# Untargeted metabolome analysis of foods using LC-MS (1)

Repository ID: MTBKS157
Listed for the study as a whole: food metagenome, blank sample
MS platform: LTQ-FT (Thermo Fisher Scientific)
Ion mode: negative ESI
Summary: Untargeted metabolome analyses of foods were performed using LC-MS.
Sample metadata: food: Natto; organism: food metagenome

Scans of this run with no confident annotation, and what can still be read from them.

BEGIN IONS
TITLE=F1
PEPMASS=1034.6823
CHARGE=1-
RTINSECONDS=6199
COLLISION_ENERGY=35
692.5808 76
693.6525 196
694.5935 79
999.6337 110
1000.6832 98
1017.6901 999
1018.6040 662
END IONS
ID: Tentative composition C53H92N7O13-. Some main peaks are unassigned, so the spectrum may be mixed.

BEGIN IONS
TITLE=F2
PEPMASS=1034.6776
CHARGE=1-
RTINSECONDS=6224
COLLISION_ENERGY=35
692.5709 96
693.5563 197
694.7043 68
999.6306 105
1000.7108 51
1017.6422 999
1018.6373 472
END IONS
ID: Tentative composition C53H92N7O13-. Confidence 0.52.
Peak formulas, by exact mass: 1018.6373 C52H88N7O13- (CH4 lost); 1017.6422 C53H89N6O13- (NH3 lost); 999.6306 C53H87N6O12- (H2O + NH3 lost)

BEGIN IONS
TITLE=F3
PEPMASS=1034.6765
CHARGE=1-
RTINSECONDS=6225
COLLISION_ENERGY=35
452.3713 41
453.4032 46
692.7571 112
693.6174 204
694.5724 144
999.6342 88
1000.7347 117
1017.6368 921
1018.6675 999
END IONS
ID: Tentative composition C53H92N7O13-.

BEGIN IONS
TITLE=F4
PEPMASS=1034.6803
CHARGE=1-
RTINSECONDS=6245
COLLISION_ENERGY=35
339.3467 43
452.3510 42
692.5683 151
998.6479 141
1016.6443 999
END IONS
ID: Tentatively Surfactin C, CC(C)CCCCCCCCCC1CC(O)=NC(CCC(=O)O)C(O)=NC(CC(C)C)C(O)=NC(CC(C)C)C(O)=NC(C(C)C)C(O)=NC(CC(=O)O)C(O)=NC(CC(C)C)C(O)=NC(CC(C)C)C(=O)O1 or a related isomer (C53H93N7O13, [M-H]-). This scan alone may not settle the call. Confidence 0.53.
Ranked candidates for C53H93N7O13 [M-H]-: Surfactin C, CC(C)CCCCCCCCCC1CC(O)=NC(CCC(=O)O)C(O)=NC(CC(C)C)C(O)=NC(CC(C)C)C(O)=NC(C(C)C)C(O)=NC(CC(=O)O)C(O)=NC(CC(C)C)C(O)=NC(CC(C)C)C(=O)O1 0.53; none of these 0.47
Peak formulas, by exact mass: 998.6479 C53H88N7O11- (2 H2O lost); 339.3467 C20H43N4-

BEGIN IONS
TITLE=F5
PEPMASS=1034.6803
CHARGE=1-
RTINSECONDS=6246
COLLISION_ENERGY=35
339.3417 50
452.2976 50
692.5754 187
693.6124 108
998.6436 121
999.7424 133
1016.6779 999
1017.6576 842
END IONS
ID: Tentative composition C53H92N7O13-.

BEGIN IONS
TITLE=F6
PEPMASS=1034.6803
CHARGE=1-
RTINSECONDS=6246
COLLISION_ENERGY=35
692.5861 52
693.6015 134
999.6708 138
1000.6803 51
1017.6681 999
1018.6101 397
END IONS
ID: Tentatively Surfactin C, CC(C)CCCCCCCCCC1CC(O)=NC(CCC(=O)O)C(O)=NC(CC(C)C)C(O)=NC(CC(C)C)C(O)=NC(C(C)C)C(O)=NC(CC(=O)O)C(O)=NC(CC(C)C)C(O)=NC(CC(C)C)C(=O)O1 or a related isomer (C53H93N7O13, [M-H]-). This scan alone may not settle the call. Confidence 0.53.
Ranked candidates for C53H93N7O13 [M-H]-: Surfactin C, CC(C)CCCCCCCCCC1CC(O)=NC(CCC(=O)O)C(O)=NC(CC(C)C)C(O)=NC(CC(C)C)C(O)=NC(C(C)C)C(O)=NC(CC(=O)O)C(O)=NC(CC(C)C)C(O)=NC(CC(C)C)C(=O)O1 0.53; none of these 0.47

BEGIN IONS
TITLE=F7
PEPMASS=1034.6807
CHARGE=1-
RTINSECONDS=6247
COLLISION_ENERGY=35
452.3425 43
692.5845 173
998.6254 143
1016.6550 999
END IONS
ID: Tentative composition C53H92N7O13-.

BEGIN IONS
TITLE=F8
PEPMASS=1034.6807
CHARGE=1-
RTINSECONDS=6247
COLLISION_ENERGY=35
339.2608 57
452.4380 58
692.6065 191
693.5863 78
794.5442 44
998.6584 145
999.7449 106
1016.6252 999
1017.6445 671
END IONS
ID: Tentative composition C53H92N7O13-. This scan alone may not settle the call. Some main peaks are unassigned, so the spectrum may be mixed.

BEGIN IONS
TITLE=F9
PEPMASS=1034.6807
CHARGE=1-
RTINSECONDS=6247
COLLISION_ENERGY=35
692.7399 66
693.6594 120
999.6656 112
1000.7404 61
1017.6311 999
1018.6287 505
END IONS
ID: Tentative composition C53H92N7O13-. This scan alone may not settle the call.

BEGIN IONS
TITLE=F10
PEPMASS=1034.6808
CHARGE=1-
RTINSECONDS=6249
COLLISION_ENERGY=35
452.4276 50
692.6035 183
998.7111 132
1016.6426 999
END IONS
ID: Tentatively Surfactin C, CC(C)CCCCCCCCCC1CC(O)=NC(CCC(=O)O)C(O)=NC(CC(C)C)C(O)=NC(CC(C)C)C(O)=NC(C(C)C)C(O)=NC(CC(=O)O)C(O)=NC(CC(C)C)C(O)=NC(CC(C)C)C(=O)O1 or a related isomer (C53H93N7O13, [M-H]-). This scan alone may not settle the call. Confidence 0.53.
Ranked candidates for C53H93N7O13 [M-H]-: Surfactin C, CC(C)CCCCCCCCCC1CC(O)=NC(CCC(=O)O)C(O)=NC(CC(C)C)C(O)=NC(CC(C)C)C(O)=NC(C(C)C)C(O)=NC(CC(=O)O)C(O)=NC(CC(C)C)C(O)=NC(CC(C)C)C(=O)O1 0.53; none of these 0.47
Peak formulas, by exact mass: 452.4276 C32H54N-

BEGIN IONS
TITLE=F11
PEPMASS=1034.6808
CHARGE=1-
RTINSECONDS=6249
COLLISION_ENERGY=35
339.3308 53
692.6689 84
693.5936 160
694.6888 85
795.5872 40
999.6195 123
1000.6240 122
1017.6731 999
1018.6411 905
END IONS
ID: Tentatively Surfactin C, CC(C)CCCCCCCCCC1CC(O)=NC(CCC(=O)O)C(O)=NC(CC(C)C)C(O)=NC(CC(C)C)C(O)=NC(C(C)C)C(O)=NC(CC(=O)O)C(O)=NC(CC(C)C)C(O)=NC(CC(C)C)C(=O)O1 or a related isomer (C53H93N7O13, [M-H]-). This scan alone may not settle the call. Confidence 0.53.
Ranked candidates for C53H93N7O13 [M-H]-: Surfactin C, CC(C)CCCCCCCCCC1CC(O)=NC(CCC(=O)O)C(O)=NC(CC(C)C)C(O)=NC(CC(C)C)C(O)=NC(C(C)C)C(O)=NC(CC(=O)O)C(O)=NC(CC(C)C)C(O)=NC(CC(C)C)C(=O)O1 0.53; none of these 0.47
Peak formulas, by exact mass: 1018.6411 C52H88N7O13- (CH4 lost); 1000.6240 C52H86N7O12- (CH6O lost)

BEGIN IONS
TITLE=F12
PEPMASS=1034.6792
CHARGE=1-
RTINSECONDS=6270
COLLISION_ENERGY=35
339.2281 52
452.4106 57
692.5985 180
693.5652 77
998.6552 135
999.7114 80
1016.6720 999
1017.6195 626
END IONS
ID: Tentatively Surfactin C, CC(C)CCCCCCCCCC1CC(O)=NC(CCC(=O)O)C(O)=NC(CC(C)C)C(O)=NC(CC(C)C)C(O)=NC(C(C)C)C(O)=NC(CC(=O)O)C(O)=NC(CC(C)C)C(O)=NC(CC(C)C)C(=O)O1 or a related isomer (C53H93N7O13, [M-H]-). Confidence 0.62.
Ranked candidates for C53H93N7O13 [M-H]-: Surfactin C, CC(C)CCCCCCCCCC1CC(O)=NC(CCC(=O)O)C(O)=NC(CC(C)C)C(O)=NC(CC(C)C)C(O)=NC(C(C)C)C(O)=NC(CC(=O)O)C(O)=NC(CC(C)C)C(O)=NC(CC(C)C)C(=O)O1 0.30; none of these 0.70
Peak formulas, by exact mass: 1016.6720 C53H90N7O12- (H2O lost); 998.6552 C53H88N7O11- (2 H2O lost)

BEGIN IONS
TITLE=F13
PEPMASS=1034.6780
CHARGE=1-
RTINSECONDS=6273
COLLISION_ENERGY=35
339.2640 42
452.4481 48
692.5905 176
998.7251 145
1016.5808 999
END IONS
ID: Tentative composition C53H92N7O13-. Some main peaks are unassigned, so the spectrum may be mixed.

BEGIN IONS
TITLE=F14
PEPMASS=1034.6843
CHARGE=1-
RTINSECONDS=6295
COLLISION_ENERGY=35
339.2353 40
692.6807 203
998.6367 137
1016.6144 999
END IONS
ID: Tentative composition C53H92N7O13-. This scan alone may not settle the call. Some main peaks are unassigned, so the spectrum may be mixed.

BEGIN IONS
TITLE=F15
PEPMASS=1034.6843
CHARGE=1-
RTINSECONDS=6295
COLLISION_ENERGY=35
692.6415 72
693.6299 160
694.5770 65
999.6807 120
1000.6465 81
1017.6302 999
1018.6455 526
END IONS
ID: Tentative composition C53H92N7O13-. This scan alone may not settle the call.

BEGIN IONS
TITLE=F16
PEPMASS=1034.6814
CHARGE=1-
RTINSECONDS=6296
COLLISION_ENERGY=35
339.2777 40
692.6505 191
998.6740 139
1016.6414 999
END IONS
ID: Tentatively Surfactin C, CC(C)CCCCCCCCCC1CC(O)=NC(CCC(=O)O)C(O)=NC(CC(C)C)C(O)=NC(CC(C)C)C(O)=NC(C(C)C)C(O)=NC(CC(=O)O)C(O)=NC(CC(C)C)C(O)=NC(CC(C)C)C(=O)O1 or a related isomer (C53H93N7O13, [M-H]-). This scan alone may not settle the call. Confidence 0.51.
Ranked candidates for C53H93N7O13 [M-H]-: Surfactin C, CC(C)CCCCCCCCCC1CC(O)=NC(CCC(=O)O)C(O)=NC(CC(C)C)C(O)=NC(CC(C)C)C(O)=NC(C(C)C)C(O)=NC(CC(=O)O)C(O)=NC(CC(C)C)C(O)=NC(CC(C)C)C(=O)O1 0.51; CCC(C)CCCCCCCCC1CC(O)=NC(CCC(=O)O)C(O)=NC(CC(C)C)C(O)=NC(CC(C)C)C(O)=NC(C(C)C)C(O)=NC(CC(=O)O)C(O)=NC(CC(C)C)C(O)=NC(CC(C)C)C(=O)O1 0.05; CCCCCCCCCCCCCCC1CC(O)=NC(CCC(=O)O)C(O)=NC(CC(C)C)C(O)=NC(CC(C)C)C(O)=NC(C)C(O)=NC(CC(=O)O)C(O)=NC(CC(C)C)C(O)=NC(CC(C)C)C(=O)O1 0.03; none of these 0.41
